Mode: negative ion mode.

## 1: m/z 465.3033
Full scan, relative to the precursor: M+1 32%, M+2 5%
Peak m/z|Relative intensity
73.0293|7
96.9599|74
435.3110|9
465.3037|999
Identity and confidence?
Likely cholesterol sulfate, CC(C)CCCC(C)C1CCC2C3CC=C4CC(OS(=O)(=O)O)CCC4(C)C3CCC12C or a close isomer (C27H46O4S, [M-H]-). Class: Steroids and steroid derivatives. Confidence 0.83. tR 298 s. CE 30.
Assigned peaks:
465.3037 = C27H45O4S- (precursor)
96.9599 = HO4S-
73.0293 = C3H5O2-
Possible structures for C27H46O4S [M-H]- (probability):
cholesterol sulfate, CC(C)CCCC(C)C1CCC2C3CC=C4CC(OS(=O)(=O)O)CCC4(C)C3CCC12C: 0.42
CC(CCC(C)(C)C)C1CCC2C3CC=C4CC(OS(=O)(=O)O)CCC4(C)C3CCC12C: 0.04
CC(C)CCCC(C)C1CC2C3CC=C4CC(OS(=O)(=O)O)CCC4(C)C3CCC2(C)C1: 0.03
CC(C)CCCC(C)C1CCC2C3CC=C4CCCC(OS(=O)(=O)O)C4(C)C3CCC12C: 0.03
none of these: 0.48

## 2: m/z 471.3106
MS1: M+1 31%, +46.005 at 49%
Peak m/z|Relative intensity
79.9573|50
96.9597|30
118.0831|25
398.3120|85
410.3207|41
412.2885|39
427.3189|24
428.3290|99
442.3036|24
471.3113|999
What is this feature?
Best ion formula, uncertain: C29H43O5-. tR 301 s. CE 30.

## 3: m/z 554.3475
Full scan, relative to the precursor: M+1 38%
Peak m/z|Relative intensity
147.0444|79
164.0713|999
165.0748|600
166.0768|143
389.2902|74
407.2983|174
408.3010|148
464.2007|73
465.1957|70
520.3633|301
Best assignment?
Ion formula C33H48NO6-; adduct and structure open. tR 304 s. CE 30.

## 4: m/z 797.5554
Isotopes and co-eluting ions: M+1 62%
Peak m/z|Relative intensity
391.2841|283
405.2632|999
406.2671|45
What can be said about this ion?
Best ion formula, uncertain: C48H77O9-. Confidence 0.54. tR 299 s. CE 30.
Assigned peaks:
405.2632 = C24H37O5-
391.2841 = C24H39O4-

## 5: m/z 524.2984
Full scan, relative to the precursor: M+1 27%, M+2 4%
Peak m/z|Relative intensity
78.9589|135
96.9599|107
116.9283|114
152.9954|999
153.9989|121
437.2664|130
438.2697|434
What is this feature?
Probably LPS 18:0, C24H48NO9P, as [M-H]-. Confidence 0.81. tR 301 s. CE 30.
Assigned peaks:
437.2664 = C21H42O7P-
152.9954 = C3H6O5P-
78.9589 = O3P-

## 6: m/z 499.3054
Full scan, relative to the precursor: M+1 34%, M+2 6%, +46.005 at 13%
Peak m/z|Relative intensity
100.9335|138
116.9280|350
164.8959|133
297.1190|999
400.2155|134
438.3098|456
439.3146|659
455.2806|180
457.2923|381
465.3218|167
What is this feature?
Ion formula C30H43O6-; adduct and structure open. A better scan would help confirm this. Much of the strong signal is not assigned to this ion. tR 304 s. CE 30.

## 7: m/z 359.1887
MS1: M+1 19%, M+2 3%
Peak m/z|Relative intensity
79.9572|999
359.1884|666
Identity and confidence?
Best ion formula, uncertain: C18H31O5S-. Confidence 0.67. tR 301 s. CE 30.
Possible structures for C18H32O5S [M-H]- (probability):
12-sulfooctadeca-9,12-dienoic acid, CCCCCC=C(CC=CCCCCCCCC(=O)O)S(=O)(=O)O: 0.18
2-sulfooctadeca-9,12-dienoic acid, CCCCCC=CCC=CCCCCCCC(C(=O)O)S(=O)(=O)O: 0.05
none of these: 0.77

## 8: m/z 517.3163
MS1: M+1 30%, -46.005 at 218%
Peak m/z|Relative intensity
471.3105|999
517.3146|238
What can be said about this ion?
Best ion formula, uncertain: C30H45O7-. Confidence 0.78. tR 301 s. CE 30.
Assigned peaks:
517.3146 = C30H45O7- (precursor)
471.3105 = C29H43O5-

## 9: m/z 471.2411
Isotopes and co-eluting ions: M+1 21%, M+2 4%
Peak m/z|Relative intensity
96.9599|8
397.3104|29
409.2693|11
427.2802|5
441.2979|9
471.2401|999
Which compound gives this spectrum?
Ion formula C24H39O7S-; adduct and structure open. A better scan would help confirm this. tR 299 s. CE 30.

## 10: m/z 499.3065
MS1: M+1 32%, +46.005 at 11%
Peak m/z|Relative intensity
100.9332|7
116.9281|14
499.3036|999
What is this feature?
Ion formula C30H43O6-; adduct and structure open. A better scan would help confirm this. tR 298 s. CE 30.

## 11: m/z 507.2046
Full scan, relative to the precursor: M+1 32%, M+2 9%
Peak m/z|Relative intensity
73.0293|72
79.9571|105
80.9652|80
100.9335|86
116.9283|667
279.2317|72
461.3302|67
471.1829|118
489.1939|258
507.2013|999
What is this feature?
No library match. No confident formula. Losses from the precursor: H2O to 489.1939, 2 H2O to 471.1829. By mass alone: 73.0293 C3H5O2-. tR 304 s. CE 30.

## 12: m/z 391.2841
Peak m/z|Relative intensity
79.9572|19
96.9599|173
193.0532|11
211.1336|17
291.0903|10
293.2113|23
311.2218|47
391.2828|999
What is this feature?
Ion formula C24H39O4-; adduct and structure open. This ion alone may not settle the call. The spectrum may be mixed. tR 298 s. CE 30.

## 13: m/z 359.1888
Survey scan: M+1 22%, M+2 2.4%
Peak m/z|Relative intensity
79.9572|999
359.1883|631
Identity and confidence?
Likely formula C18H32O5S ([M-H]-, ion C18H31O5S-). Class: Fatty Acyls. Confidence 0.87. tR 306 s. CE 30.
Possible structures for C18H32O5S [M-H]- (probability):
12-sulfooctadeca-9,12-dienoic acid, CCCCCC=C(CC=CCCCCCCCC(=O)O)S(=O)(=O)O: 0.17
CCCCCC=CC=CC(CCCCCCCC(=O)O)S(=O)(=O)O (in silico): 0.09
2-sulfooctadeca-9,12-dienoic acid, CCCCCC=CCC=CCCCCCCC(C(=O)O)S(=O)(=O)O: 0.03
CCCCCC=CC(C=CCCCCCCCC(=O)O)S(=O)(=O)O (in silico): 0.03
none of these: 0.68

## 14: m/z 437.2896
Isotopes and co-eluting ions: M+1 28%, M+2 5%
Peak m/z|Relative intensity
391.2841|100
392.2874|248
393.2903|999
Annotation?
Best ion formula, uncertain: C25H41O6-. Much of the strong signal is not assigned to this ion. tR 298 s. CE 30.

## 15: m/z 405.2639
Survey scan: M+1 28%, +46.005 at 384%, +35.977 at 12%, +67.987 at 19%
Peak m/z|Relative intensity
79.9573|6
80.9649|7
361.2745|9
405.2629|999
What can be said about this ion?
Ion formula C24H37O5-; adduct and structure open. A better scan would help confirm this. tR 300 s. CE 30.

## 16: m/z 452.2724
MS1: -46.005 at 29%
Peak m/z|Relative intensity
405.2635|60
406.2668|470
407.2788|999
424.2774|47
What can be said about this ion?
Ion formula C25H39O7-; adduct and structure open. Class: Steroids and steroid derivatives. The selected precursor is its M+1 isotope peak. Confidence 0.98. tR 300 s. CE 30.

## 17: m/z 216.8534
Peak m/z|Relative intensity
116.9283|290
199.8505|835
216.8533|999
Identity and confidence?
Likely inorganic or metal-containing ion. Confidence 0.80. tR 298 s. CE 30.

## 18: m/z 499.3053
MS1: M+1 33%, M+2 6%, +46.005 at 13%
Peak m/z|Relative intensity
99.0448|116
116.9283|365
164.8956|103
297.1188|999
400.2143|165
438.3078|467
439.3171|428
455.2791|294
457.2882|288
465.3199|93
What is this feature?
Ion formula C30H43O6-; adduct and structure open. A better scan would help confirm this. Much of the strong signal is not assigned to this ion. tR 304 s. CE 30.

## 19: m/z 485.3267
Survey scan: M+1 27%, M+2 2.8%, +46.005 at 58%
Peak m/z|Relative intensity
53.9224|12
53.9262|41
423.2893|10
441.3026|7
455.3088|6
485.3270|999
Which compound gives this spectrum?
Best ion formula, uncertain: C30H45O5-. This ion alone may not settle the call. tR 304 s. CE 30.

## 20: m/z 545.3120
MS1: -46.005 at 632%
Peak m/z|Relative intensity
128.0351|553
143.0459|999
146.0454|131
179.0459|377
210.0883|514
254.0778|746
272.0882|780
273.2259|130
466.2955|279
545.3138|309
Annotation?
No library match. No confident formula. By mass alone: 146.0454 C5H8NO4-, 143.0459 C5H7N2O3-, 128.0351 C5H6NO3-. tR 306 s. CE 30.

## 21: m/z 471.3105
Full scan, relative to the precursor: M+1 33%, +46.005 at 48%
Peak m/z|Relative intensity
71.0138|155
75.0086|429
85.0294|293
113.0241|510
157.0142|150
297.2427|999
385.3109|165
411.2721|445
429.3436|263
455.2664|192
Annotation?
Best ion formula, uncertain: C29H43O5-. Confidence 0.69. tR 302 s. CE 30.
Assigned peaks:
385.3109 = C26H41O2-
297.2427 = C18H33O3-
157.0142 = C6H5O5-
113.0241 = C5H5O3-
85.0294 = C4H5O2-
75.0086 = C2H3O3-
71.0138 = C3H3O2-

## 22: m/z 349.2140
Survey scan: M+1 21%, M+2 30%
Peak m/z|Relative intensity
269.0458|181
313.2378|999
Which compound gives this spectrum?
Likely formula C18H34O4 ([M+Cl]-, ion C18H34ClO4-). Class: Fatty Acyls. Confidence 0.79. tR 301 s. CE 30.
Assigned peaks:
313.2378 = C18H33O4-
Possible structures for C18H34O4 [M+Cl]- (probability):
9-hydroxy-9-(5-pentyloxolan-2-yl)nonanoic acid, CCCCCC1CCC(C(O)CCCCCCCC(=O)O)O1: 0.10
none of these: 0.90

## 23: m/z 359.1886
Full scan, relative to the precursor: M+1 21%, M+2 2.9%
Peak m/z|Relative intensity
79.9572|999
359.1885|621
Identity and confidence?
Best ion formula, uncertain: C18H31O5S-. Confidence 0.67. tR 297 s. CE 30.
Possible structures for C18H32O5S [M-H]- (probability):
12-sulfooctadeca-9,12-dienoic acid, CCCCCC=C(CC=CCCCCCCCC(=O)O)S(=O)(=O)O: 0.18
2-sulfooctadeca-9,12-dienoic acid, CCCCCC=CCC=CCCCCCCC(C(=O)O)S(=O)(=O)O: 0.05
none of these: 0.77

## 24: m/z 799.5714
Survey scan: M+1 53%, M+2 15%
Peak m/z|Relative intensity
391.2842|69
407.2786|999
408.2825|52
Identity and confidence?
Best ion formula, uncertain: C48H79O9-. Confidence 0.58. tR 300 s. CE 30.
Assigned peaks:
407.2786 = C24H39O5-
391.2842 = C24H39O4-
Possible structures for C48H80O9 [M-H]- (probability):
CC(CCC(=O)O)C1CCC(C)C2C(O)CC3CC(OC(=O)CCC(C)C4CCC5C6C(O)CC7CC(O)CCC7(C)C6CC(O)C45C)CCC3(C)C2CC(O)C1: 0.25
none of these: 0.75

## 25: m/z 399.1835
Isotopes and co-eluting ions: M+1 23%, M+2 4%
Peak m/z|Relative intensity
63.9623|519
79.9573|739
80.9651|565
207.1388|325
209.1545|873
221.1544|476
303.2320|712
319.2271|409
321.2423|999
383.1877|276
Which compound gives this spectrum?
Ion formula C20H31O6S-; adduct and structure open. A better scan would help confirm this. Confidence 0.97. tR 297 s. CE 30.
Assigned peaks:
319.2271 = C20H31O3-
303.2320 = C20H31O2-
221.1544 = C14H21O2-
209.1545 = C13H21O2-
207.1388 = C13H19O2-
80.9651 = HO3S-

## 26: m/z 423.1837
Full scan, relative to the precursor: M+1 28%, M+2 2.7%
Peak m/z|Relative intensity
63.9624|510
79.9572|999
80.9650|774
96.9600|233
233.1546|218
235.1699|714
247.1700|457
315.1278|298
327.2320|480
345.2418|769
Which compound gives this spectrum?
Likely formula C22H32O6S ([M-H]-, ion C22H31O6S-). A better scan would help confirm this. Confidence 0.92. tR 303 s. CE 30.
Assigned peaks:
327.2320 = C22H31O2-
247.1700 = C16H23O2-
235.1699 = C15H23O2-
233.1546 = C15H21O2-
96.9600 = HO4S-
80.9650 = HO3S-

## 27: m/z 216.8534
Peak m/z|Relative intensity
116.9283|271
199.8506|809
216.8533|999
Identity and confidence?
Likely inorganic or metal-containing ion. Confidence 0.80. tR 302 s. CE 30.

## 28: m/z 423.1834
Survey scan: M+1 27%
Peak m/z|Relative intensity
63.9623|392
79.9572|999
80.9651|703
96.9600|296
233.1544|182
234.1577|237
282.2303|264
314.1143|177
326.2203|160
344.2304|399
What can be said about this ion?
Likely formula C22H32O6S ([M-H]-, ion C22H31O6S-). A better scan would help confirm this. Confidence 0.92. tR 296 s. CE 30.
Assigned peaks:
233.1544 = C15H21O2-
96.9600 = HO4S-
80.9651 = HO3S-

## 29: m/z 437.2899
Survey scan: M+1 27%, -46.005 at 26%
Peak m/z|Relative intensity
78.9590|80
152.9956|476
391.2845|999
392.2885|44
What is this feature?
Ion formula C25H41O6-; adduct and structure open. Class: Steroids and steroid derivatives. A better scan would help confirm this. Confidence 0.98. tR 303 s. CE 30.
Assigned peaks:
391.2845 = C24H39O4-

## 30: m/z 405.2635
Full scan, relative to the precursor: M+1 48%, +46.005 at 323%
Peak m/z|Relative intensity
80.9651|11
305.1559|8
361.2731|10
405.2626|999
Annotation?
Likely formula C24H38O5 ([M-H]-, ion C24H37O5-). tR 296 s. CE 30.

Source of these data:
Species: Mus musculus
Mass spectrometer: Thermo Orbitrap Exploris 120
Time: 8 weeks
Extract: 80% methanol-water
Treatment: sodium fluoride (gavage)
Material: ileal contents
Dose: 24 mg/kg
Strain: C57BL/6J
Title: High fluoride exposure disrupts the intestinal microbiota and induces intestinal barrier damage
